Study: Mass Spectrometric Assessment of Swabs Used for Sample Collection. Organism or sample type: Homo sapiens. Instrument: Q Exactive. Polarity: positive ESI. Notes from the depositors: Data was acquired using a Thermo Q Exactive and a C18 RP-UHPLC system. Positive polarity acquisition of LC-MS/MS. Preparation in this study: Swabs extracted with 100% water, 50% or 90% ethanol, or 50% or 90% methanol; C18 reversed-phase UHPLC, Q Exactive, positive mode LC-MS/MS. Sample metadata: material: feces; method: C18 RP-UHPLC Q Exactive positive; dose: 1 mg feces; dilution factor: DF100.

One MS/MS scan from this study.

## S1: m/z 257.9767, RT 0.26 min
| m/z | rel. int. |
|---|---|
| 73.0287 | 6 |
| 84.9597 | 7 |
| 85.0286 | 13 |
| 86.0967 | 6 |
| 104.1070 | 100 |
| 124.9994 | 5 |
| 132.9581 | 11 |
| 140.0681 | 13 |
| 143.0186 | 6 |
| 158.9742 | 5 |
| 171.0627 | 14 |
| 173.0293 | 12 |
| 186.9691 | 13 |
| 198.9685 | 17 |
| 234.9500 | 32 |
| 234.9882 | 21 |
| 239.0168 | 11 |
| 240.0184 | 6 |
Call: Reads as inorganic or metal-containing ion. A better scan would help confirm this. Estimated probability 0.77.
